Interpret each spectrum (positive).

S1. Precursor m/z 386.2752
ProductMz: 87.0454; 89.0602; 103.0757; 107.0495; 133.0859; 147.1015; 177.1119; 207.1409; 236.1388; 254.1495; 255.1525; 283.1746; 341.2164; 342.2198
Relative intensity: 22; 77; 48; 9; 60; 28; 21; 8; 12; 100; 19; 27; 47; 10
Tentative composition C17H40NO8+. (p = 0.57). RT 2.2 min.
Peak formulas, by exact mass: 89.0602 C4H9O2+ | 103.0757 C5H11O2+ | 107.0495 C7H7O+ | 133.0859 C6H13O3+ | 147.1015 C7H15O3+ | 177.1119 C8H17O4+ | 283.1746 C12H27O7+ | 341.2164 C15H33O8+ (C2H7N lost)

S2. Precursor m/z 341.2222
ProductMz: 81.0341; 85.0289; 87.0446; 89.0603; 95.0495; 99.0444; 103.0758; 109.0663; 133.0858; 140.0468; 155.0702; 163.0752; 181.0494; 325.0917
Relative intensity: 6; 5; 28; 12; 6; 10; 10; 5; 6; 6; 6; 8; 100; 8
Fragments with one fitting formula: 133.0858 C6H13O3+, 103.0758 C5H11O2+, 99.0444 C5H7O2+, 95.0495 C6H7O+, 89.0603 C4H9O2+, 87.0446 C4H7O2+, 81.0341 C5H5O+. Formula: undetermined. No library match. RT 2.2 min.

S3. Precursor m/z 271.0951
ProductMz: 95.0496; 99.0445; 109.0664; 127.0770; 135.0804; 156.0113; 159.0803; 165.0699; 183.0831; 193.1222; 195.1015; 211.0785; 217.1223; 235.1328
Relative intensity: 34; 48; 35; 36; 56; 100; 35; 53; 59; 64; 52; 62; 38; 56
Fragments with one fitting formula: 99.0445 C5H7O2+, 95.0496 C6H7O+. Formula: undetermined. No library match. RT 2.3 min.

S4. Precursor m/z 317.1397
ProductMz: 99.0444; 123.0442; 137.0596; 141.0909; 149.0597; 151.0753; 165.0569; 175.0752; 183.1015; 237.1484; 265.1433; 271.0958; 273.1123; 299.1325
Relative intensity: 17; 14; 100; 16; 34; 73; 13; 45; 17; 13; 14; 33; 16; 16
Likely formula C18H20O5 ([M+H]+, ion C18H21O5+). (p = 0.82). RT 2.3 min.
Peak formulas, by exact mass: 99.0444 C5H7O2+ | 123.0442 C7H7O2+ | 137.0596 C8H9O2+ | 141.0909 C8H13O2+ | 149.0597 C9H9O2+ | 151.0753 C9H11O2+ | 175.0752 C11H11O2+ | 183.1015 C10H15O3+ | 271.0958 C16H15O4+ (C2H6O lost) | 273.1123 C16H17O4+ (C2H4O lost)

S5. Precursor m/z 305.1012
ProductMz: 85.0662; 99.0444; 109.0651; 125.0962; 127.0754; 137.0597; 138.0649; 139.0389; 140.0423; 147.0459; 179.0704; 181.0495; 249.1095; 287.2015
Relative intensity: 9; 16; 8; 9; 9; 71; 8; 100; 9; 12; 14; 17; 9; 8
[M+H]+ of C16H16O6; a weak lead is Symplocosidin, COc1cc(C2Oc3cc(O)cc(O)c3CC2O)ccc1O or something close to it. (p = 0.51). RT 2.4 min.
Peak formulas, by exact mass: 99.0444 C5H7O2+ | 109.0651 C7H9O+ | 127.0754 C7H11O2+ | 137.0597 C8H9O2+ | 139.0389 C7H7O3+ | 179.0704 C10H11O3+ | 181.0495 C9H9O4+
Chance of each structure for C16H16O6 [M+H]+: Symplocosidin, COc1cc(C2Oc3cc(O)cc(O)c3CC2O)ccc1O, p=34% | 4'-O-Methylcatechin, COc1ccc(C2Oc3cc(O)cc(O)c3CC2O)cc1O, p=19% | Meciadanol, COC1Cc2c(O)cc(O)cc2OC1c1ccc(O)c(O)c1, p=3% | not listed, p=44%

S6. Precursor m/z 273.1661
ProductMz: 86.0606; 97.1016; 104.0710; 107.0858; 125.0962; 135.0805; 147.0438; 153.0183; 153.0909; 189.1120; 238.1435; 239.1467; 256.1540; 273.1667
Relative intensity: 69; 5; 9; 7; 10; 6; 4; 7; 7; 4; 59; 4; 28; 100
Fragments with one fitting formula: 107.0858 C8H11+, 97.1016 C7H13+. Formula: undetermined. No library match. RT 2.5 min.

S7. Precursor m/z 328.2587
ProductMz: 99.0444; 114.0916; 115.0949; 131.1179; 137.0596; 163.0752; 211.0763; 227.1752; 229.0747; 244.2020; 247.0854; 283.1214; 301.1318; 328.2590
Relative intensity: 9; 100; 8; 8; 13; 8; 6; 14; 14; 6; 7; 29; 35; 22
Fragments with one fitting formula: 131.1179 C6H15N2O+, 114.0916 C6H12NO+, 99.0444 C5H7O2+. Formula: undetermined. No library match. RT 2.6 min.

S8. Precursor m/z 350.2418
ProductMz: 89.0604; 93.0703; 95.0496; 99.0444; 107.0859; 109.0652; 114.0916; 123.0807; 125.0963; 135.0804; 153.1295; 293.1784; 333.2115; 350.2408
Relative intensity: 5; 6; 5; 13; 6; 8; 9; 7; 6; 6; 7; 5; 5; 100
Likely formula C17H33N3O3 ([M+Na]+, ion C17H33N3NaO3+). Class: Fatty Acyls. Another ion of the same compound would help confirm this. (p = 0.79). RT 2.6 min.
Peak formulas, by exact mass: 93.0703 C7H9+ | 95.0496 C6H7O+ | 99.0444 C5H7O2+ | 107.0859 C8H11+ | 109.0652 C7H9O+ | 114.0916 C6H12NO+ | 350.2408 C17H33N3NaO3+ precursor

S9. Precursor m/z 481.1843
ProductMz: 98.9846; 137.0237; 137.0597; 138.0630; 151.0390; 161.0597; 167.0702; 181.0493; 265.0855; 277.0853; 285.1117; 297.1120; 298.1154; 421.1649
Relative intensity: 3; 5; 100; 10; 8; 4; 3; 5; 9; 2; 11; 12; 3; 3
Likely formula C27H28O8 ([M+H]+, ion C27H29O8+). (p = 0.77). RT 2.7 min.
Peak formulas, by exact mass: 137.0237 C7H5O3+ | 137.0597 C8H9O2+ | 151.0390 C8H7O3+ | 181.0493 C9H9O4+ | 265.0855 C17H13O3+ | 285.1117 C17H17O4+ | 297.1120 C18H17O4+

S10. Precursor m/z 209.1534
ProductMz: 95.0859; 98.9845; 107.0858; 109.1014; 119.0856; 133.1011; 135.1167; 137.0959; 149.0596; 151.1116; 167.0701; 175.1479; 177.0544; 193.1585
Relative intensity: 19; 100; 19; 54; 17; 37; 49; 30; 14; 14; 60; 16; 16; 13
Ion formula C13H21O2+; adduct and structure open. (p = 1.00). RT 2.7 min.
Peak formulas, by exact mass: 95.0859 C7H11+ | 107.0858 C8H11+ | 109.1014 C8H13+ | 119.0856 C9H11+ (C4H10O2 lost) | 133.1011 C10H13+ (C3H8O2 lost) | 135.1167 C10H15+ (C3H6O2 lost) | 137.0959 C9H13O+ (C4H8O lost) | 151.1116 C10H15O+ (C3H6O lost)

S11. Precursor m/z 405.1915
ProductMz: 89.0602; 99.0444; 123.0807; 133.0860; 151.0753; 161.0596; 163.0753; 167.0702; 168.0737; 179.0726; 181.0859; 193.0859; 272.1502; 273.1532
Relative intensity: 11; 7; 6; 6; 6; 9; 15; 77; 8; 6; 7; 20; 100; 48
Tentative composition C22H29O7+. RT 2.8 min.

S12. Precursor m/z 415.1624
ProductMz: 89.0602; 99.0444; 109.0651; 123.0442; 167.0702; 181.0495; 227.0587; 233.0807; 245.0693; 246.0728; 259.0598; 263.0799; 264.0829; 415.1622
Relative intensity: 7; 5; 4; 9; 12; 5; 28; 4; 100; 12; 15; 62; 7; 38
Fragments with one fitting formula: 123.0442 C7H7O2+, 89.0602 C4H9O2+. Tentative formulas, best first: C23H24N2NaO4+ (96% of fragment height). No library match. RT 2.8 min.

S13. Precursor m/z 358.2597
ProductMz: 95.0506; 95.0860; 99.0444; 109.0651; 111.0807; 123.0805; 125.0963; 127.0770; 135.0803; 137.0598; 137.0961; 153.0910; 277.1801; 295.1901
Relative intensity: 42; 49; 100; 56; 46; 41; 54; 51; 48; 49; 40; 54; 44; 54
Tentative composition C19H36NO5+. This scan alone may not settle the call. (p = 0.67). RT 2.9 min.
Peak formulas, by exact mass: 95.0860 C7H11+ | 99.0444 C5H7O2+ | 109.0651 C7H9O+ | 111.0807 C7H11O+ | 137.0598 C8H9O2+ | 137.0961 C9H13O+ | 153.0910 C9H13O2+ | 277.1801 C17H25O3+ (C2H11NO2 lost) | 295.1901 C17H27O4+ (C2H9NO lost)

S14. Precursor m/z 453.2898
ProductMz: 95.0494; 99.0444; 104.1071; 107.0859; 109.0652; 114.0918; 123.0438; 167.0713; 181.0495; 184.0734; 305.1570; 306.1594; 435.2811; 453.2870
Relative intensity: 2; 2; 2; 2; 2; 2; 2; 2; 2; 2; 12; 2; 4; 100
Fragments with one fitting formula: 123.0438 C7H7O2+, 114.0918 C6H12NO+, 109.0652 C7H9O+, 107.0859 C8H11+, 104.1071 C5H14NO+, 99.0444 C5H7O2+, 95.0494 C6H7O+. Commonly read as 104.1071 (choline), though other structures fit. Formula: undetermined. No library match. RT 2.9 min.

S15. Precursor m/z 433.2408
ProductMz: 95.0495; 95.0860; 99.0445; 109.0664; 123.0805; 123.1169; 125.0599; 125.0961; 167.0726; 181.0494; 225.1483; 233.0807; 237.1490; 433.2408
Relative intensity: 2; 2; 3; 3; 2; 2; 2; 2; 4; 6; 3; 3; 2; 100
Tentative composition C19H38NaO9+. Another ion of the same compound would help confirm this. (p = 0.70). RT 2.9 min.
Peak formulas, by exact mass: 95.0495 C6H7O+ | 95.0860 C7H11+ | 99.0445 C5H7O2+ | 123.1169 C9H15+ | 125.0599 C7H9O2+ | 181.0494 C9H9O4+ | 225.1483 C13H21O3+ | 237.1490 C14H21O3+ | 433.2408 C19H38NaO9+ precursor

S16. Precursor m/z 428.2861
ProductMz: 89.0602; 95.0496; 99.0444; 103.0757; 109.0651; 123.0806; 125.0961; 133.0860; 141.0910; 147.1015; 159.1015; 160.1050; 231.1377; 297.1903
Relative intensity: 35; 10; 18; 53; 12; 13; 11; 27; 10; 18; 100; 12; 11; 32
Tentative composition C19H42NO9+. This scan alone may not settle the call. (p = 0.53). RT 2.9 min.
Peak formulas, by exact mass: 89.0602 C4H9O2+ | 95.0496 C6H7O+ | 99.0444 C5H7O2+ | 103.0757 C5H11O2+ | 109.0651 C7H9O+ | 133.0860 C6H13O3+ | 141.0910 C8H13O2+ | 147.1015 C7H15O3+ | 159.1015 C8H15O3+ | 231.1377 C15H19O2+ | 297.1903 C13H29O7+
Chance of each structure for C19H38O9 [M+NH4]+: C=CCOCCOCCOCCOCCOCCOCCOCCOCCO, p=27% | not listed, p=73%

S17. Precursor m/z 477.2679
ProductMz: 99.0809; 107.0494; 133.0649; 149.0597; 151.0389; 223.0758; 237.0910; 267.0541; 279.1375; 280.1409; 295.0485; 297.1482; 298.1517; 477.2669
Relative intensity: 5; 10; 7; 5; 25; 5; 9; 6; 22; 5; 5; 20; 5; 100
Fragments with one fitting formula: 107.0494 C7H7O+, 99.0809 C6H11O+. Formula: undetermined. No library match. RT 3.0 min.

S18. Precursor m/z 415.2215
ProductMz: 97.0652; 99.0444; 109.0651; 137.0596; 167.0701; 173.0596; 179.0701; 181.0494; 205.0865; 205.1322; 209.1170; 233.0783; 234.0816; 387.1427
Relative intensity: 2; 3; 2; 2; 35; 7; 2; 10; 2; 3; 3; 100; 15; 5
Formula: undetermined. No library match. RT 3.0 min.

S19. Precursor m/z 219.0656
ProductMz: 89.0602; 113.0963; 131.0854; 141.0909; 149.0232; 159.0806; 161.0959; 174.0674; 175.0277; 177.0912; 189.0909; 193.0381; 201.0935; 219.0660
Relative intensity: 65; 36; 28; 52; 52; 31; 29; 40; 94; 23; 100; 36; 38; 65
Tentative composition C12H11O4+. The call may need more than this one scan. RT 3.0 min.

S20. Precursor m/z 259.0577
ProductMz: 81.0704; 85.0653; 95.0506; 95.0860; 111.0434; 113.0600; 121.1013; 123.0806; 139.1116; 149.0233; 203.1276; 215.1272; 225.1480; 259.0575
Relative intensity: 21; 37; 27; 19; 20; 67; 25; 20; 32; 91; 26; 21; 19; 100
Likely formula C12H12O5 ([M+Na]+, ion C12H12NaO5+). (p = 0.77). RT 3.1 min.
Peak formulas, by exact mass: 81.0704 C6H9+ | 85.0653 C5H9O+ | 111.0434 C6H7O2+ | 113.0600 C6H9O2+ | 149.0233 C8H5O3+ | 259.0575 C12H12NaO5+ precursor

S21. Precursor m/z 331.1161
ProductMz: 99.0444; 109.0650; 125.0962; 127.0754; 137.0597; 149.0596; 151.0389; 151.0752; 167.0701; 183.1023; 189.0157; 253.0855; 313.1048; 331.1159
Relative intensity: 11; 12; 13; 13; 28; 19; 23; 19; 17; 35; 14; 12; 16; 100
Tentative composition C18H19O6+. (p = 0.56). RT 3.2 min.
Peak formulas, by exact mass: 99.0444 C5H7O2+ | 109.0650 C7H9O+ | 127.0754 C7H11O2+ | 137.0597 C8H9O2+ | 149.0596 C9H9O2+ | 151.0389 C8H7O3+ | 151.0752 C9H11O2+ | 167.0701 C9H11O3+ | 183.1023 C10H15O3+ | 253.0855 C16H13O3+ (C2H6O3 lost) | 331.1159 C18H19O6+ precursor

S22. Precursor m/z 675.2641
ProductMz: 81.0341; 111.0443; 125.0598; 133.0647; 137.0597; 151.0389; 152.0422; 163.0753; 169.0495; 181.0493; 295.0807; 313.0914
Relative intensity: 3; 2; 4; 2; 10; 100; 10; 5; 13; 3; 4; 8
[M+H]+ of C34H42O14; a weak lead is COc1cc(CC(CO)C(CO)Cc2ccc(OC3OC(COC(=O)c4ccc(O)c(OC)c4)C(O)C(O)C3O)c(OC)c2)ccc1O or something close to it. Class: Lignan glycosides. (p = 0.52). RT 3.2 min.
Peak formulas, by exact mass: 137.0597 C8H9O2+ | 151.0389 C8H7O3+ | 163.0753 C10H11O2+ | 169.0495 C8H9O4+ | 313.0914 C14H17O8+
Chance of each structure for C34H42O14 [M+H]+: COc1cc(CC(CO)C(CO)Cc2ccc(OC3OC(COC(=O)c4ccc(O)c(OC)c4)C(O)C(O)C3O)c(OC)c2)ccc1O, p=41% | not listed, p=59%

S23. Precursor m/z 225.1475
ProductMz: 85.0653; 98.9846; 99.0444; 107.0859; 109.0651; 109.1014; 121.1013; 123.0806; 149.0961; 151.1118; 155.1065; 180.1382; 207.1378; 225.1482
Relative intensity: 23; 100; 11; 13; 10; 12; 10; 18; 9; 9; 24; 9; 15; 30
Likely formula C13H20O3 ([M+H]+, ion C13H21O3+). (p = 0.77). RT 3.3 min.
Peak formulas, by exact mass: 85.0653 C5H9O+ | 99.0444 C5H7O2+ | 107.0859 C8H11+ | 109.0651 C7H9O+ | 109.1014 C8H13+ | 151.1118 C10H15O+ (C3H6O2 lost) | 155.1065 C9H15O2+ (C4H6O lost) | 207.1378 C13H19O2+ (H2O lost) | 225.1482 C13H21O3+ precursor

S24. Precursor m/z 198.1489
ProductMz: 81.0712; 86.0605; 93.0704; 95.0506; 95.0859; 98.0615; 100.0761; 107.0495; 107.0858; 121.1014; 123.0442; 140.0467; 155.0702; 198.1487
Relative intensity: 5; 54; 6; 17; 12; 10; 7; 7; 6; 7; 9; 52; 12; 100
Tentative composition C11H20NO2+. The call may need more than this one scan. (p = 0.81). RT 3.4 min.
Peak formulas, by exact mass: 86.0605 C4H8NO+ | 93.0704 C7H9+ | 95.0859 C7H11+ | 100.0761 C5H10NO+ (C6H10O lost) | 107.0495 C7H7O+ (C4H13NO lost) | 107.0858 C8H11+ (C3H9NO2 lost) | 198.1487 C11H20NO2+ precursor

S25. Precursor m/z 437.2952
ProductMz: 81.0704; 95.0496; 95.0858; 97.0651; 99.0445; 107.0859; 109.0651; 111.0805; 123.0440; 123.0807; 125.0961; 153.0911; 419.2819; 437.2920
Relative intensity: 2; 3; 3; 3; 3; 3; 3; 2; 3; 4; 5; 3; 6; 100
Fragments with one fitting formula: 123.0440 C7H7O2+, 111.0805 C7H11O+, 109.0651 C7H9O+, 107.0859 C8H11+, 99.0445 C5H7O2+, 97.0651 C6H9O+, 95.0858 C7H11+, 95.0496 C6H7O+, 81.0704 C6H9+. Formula: undetermined. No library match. RT 3.5 min.

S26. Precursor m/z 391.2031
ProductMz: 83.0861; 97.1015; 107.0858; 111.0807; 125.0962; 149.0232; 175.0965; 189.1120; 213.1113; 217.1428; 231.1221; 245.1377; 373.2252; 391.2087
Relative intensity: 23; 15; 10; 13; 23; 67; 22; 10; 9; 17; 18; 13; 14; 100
Fragments with one fitting formula: 111.0807 C7H11O+, 107.0858 C8H11+, 97.1015 C7H13+, 83.0861 C6H11+. Formula: undetermined. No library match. RT 3.5 min.

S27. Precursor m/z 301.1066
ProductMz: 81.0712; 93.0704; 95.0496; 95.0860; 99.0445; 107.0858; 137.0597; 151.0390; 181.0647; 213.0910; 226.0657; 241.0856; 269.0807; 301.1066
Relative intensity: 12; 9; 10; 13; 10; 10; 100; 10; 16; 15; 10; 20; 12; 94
Tentative composition C17H17O5+. (p = 0.80). RT 3.5 min.
Peak formulas, by exact mass: 93.0704 C7H9+ | 95.0496 C6H7O+ | 95.0860 C7H11+ | 99.0445 C5H7O2+ | 107.0858 C8H11+ | 137.0597 C8H9O2+ | 151.0390 C8H7O3+ | 181.0647 C13H9O+ | 213.0910 C14H13O2+ (C3H4O3 lost) | 241.0856 C15H13O3+ (C2H4O2 lost) | 269.0807 C16H13O4+ (CH4O lost) | 301.1066 C17H17O5+ precursor
Chance of each structure for C17H16O5 [M+H]+: 2,3-bis(4-hydroxy-3-methoxyphenyl)prop-2-enal, COc1cc(C=C(C=O)c2ccc(O)c(OC)c2)ccc1O, p=8% | COc1cc(C=Cc2cc(C=O)c(O)c(OC)c2)ccc1O, p=4% | not listed, p=88%

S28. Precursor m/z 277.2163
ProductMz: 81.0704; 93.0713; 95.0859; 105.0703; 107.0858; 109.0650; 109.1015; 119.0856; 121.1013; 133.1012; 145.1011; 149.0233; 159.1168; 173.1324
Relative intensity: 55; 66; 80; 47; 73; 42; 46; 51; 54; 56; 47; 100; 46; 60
Ion formula C18H29O2+; adduct and structure open. (p = 1.00). RT 3.6 min.
Peak formulas, by exact mass: 81.0704 C6H9+ | 95.0859 C7H11+ | 105.0703 C8H9+ | 107.0858 C8H11+ | 109.0650 C7H9O+ | 109.1015 C8H13+ | 119.0856 C9H11+ | 133.1012 C10H13+ | 145.1011 C11H13+ | 159.1168 C12H15+ | 173.1324 C13H17+

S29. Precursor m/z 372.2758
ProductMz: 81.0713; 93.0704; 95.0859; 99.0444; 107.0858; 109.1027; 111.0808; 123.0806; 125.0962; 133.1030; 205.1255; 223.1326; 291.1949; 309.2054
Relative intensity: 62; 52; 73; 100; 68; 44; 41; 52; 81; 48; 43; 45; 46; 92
Tentative composition C20H38NO5+. This scan alone may not settle the call. (p = 0.65). RT 3.8 min.
Peak formulas, by exact mass: 93.0704 C7H9+ | 95.0859 C7H11+ | 99.0444 C5H7O2+ | 107.0858 C8H11+ | 111.0808 C7H11O+ | 291.1949 C18H27O3+ (C2H11NO2 lost) | 309.2054 C18H29O4+ (C2H9NO lost)

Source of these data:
Listed for the study as a whole: Homo sapiens, environmental samples
Acquired on: Orbitrap (Q-Exactive)
Preparation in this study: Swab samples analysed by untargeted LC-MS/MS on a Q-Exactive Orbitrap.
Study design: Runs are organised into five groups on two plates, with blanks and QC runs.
Run details: material: swab
